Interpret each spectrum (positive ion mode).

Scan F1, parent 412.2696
70.0654=768 72.0810=548 81.0706=227(C6H9+) 86.0964=569 93.0708=151(C7H9+) 95.0864=209(C7H11+) 99.0814=143(C6H11O+) 105.0710=157(C8H9+) 107.0867=245(C8H11+) 109.1027=195 116.0721=182 119.0869=190 120.0809=1000 121.1027=156 126.0220=463 145.1033=168 147.0808=283(C10H11O+) 159.1187=216 161.0981=205 180.1044=151 182.1205=174 183.1188=154 219.1496=253 221.1200=198(C16H15N+•) 229.1607=174 267.1737=255(C19H23O+) 269.1930=192 285.1851=277(C19H25O2+) 287.1053=501 287.1689=191 288.1255=183 313.1835=224 315.1956=290(C20H27O3+ (C2H11NO3 lost)) 331.1900=414(C20H27O4+ (C2H11NO2 lost)) 333.2112=189 349.2062=149.
-> Best ion formula, uncertain: C22H38NO6+. Confidence 0.57. Retention time: 3.0 min.

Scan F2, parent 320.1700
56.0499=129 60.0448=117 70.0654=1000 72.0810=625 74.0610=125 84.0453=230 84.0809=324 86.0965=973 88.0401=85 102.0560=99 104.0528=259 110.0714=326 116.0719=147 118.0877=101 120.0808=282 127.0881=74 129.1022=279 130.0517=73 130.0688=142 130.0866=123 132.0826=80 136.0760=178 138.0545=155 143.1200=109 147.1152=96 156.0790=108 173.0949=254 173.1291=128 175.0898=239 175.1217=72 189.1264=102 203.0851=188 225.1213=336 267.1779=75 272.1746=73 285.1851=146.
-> Small ions: 120.0808 C8H10N+, 102.0560 C4H8NO2+, 88.0401 C3H6NO2+, 86.0965 C5H12N+, 84.0809 C5H10N+, 84.0453 C4H6NO+, 74.0610 C3H8NO+, 72.0810 C4H10N+, 70.0654 C4H8N+, 60.0448 C2H6NO+, 56.0499 C3H6N+. Often a marker: 120.0808 (phenylalanine immonium), 86.0965 (leucine or isoleucine immonium), 84.0809 (lysine or pipecolate immonium); isomers are possible. Retention time: 1.6 min.

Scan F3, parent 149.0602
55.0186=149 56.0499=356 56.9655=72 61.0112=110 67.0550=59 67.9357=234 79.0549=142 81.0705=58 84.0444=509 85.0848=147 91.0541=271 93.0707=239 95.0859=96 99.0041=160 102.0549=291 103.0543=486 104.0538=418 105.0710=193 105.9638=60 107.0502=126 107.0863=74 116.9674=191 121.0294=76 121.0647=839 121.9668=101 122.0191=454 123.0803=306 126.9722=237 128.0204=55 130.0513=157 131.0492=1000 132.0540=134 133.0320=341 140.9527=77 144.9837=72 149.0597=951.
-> Composition C9H9O2+; not identified further. Retention time: 2.6 min.

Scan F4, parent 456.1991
69.0707=103(C5H9+) 70.0660=101(C4H8N+) 81.0700=142(C6H9+) 86.0973=206(C5H12N+) 93.0699=178(C7H9+) 95.0854=205(C7H11+) 107.0855=386(C8H11+) 109.1024=213 119.0857=228(C9H11+) 121.1026=124 126.0220=985 130.0501=177(C5H8NO3+) 131.0856=154(C10H11+) 133.1029=192 145.1011=370(C11H13+) 147.1171=184(C11H15+) 157.1011=192(C12H13+) 159.1167=558(C12H15+) 162.0220=357 171.1190=102 180.1048=215 183.1193=155 197.1357=116 211.1485=135(C16H19+) 239.1792=1000(C18H23+) 240.1863=192(C18H24+•) 241.1948=284(C18H25+) 249.1632=413(C19H21+) 267.1738=136(C19H23O+) 285.1843=241(C19H25O2+) 287.2044=127 301.1588=300(C10H25N2O8+) 332.1287=114 392.1887=451 393.2008=115 447.3549=118.
-> Best ion formula, uncertain: C20H30N3O9+. This spectrum alone may not be enough to confirm it. Confidence 0.63. Retention time: 3.5 min.

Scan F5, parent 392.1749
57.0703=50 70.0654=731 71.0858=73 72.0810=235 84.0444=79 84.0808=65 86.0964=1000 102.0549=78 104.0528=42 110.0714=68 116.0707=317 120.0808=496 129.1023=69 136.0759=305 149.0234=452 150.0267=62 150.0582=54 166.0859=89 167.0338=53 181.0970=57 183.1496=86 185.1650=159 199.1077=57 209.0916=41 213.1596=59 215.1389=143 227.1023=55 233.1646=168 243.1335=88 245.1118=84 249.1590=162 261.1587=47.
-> Small ions: 120.0808 C8H10N+, 116.0707 C5H10NO2+, 102.0549 C4H8NO2+, 86.0964 C5H12N+, 84.0808 C5H10N+, 84.0444 C4H6NO+, 72.0810 C4H10N+, 71.0858 C5H11+, 70.0654 C4H8N+, 57.0703 C4H9+. Often a marker: 120.0808 (phenylalanine immonium), 86.0964 (leucine or isoleucine immonium), 70.0654 (proline immonium); isomers are possible. Retention time: 2.0 min.

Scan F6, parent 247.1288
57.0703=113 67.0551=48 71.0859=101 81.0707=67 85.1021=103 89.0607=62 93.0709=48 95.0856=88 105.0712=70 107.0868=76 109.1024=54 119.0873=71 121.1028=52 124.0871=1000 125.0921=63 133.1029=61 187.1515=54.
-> Small ions: 95.0856 C7H11+, 89.0607 C4H9O2+, 85.1021 C6H13+, 81.0707 C6H9+, 71.0859 C5H11+, 57.0703 C4H9+. Retention time: 5.2 min.

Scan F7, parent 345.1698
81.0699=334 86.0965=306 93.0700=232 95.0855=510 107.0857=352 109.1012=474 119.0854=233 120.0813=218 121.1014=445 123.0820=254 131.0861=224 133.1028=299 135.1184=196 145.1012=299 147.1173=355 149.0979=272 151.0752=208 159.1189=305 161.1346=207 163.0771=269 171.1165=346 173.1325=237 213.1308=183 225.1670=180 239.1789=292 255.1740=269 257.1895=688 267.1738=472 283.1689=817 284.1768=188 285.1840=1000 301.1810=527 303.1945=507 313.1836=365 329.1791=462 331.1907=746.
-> Mass differences fit CO2 to 301.1810. Small ions: 173.1325 C13H17+, 171.1165 C13H15+, 147.1173 C11H15+, 145.1012 C11H13+, 131.0861 C10H11+, 121.1014 C9H13+, 120.0813 C8H10N+, 119.0854 C9H11+, 109.1012 C8H13+, 107.0857 C8H11+, 95.0855 C7H11+, 93.0700 C7H9+, 86.0965 C5H12N+, 81.0699 C6H9+. Often a marker: 120.0813 (phenylalanine immonium), 86.0965 (leucine or isoleucine immonium); isomers are possible. Retention time: 3.8 min.

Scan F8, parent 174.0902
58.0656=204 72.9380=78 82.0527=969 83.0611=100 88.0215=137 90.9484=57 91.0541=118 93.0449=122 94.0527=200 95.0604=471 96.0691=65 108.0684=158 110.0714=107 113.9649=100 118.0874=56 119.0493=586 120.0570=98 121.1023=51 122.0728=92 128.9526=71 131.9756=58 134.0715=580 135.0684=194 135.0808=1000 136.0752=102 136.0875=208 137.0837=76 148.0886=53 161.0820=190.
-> Small ions: 121.1023 C9H13+, 118.0874 C5H12NO2+, 91.0541 C7H7+, 58.0656 C3H8N+. Retention time: 5.6 min.

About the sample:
Organism: Mus musculus
MS platform: Q-Exactive
Preparation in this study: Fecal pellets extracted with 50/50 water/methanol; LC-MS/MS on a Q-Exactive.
Genotype: LDLR knockout
Dose: 8 weeks
Extract: 50/50 water/methanol
Cage: 2
Medium: high-fat diet
Setting: In chamber
Time: collection 7
Treatment: intermittent hypoxia (IHH)
Material: feces
Latitude and longitude as deposited: 32.84 N, 117.26 W
Dataset: Mouse Fecal Metabolites
MassIVE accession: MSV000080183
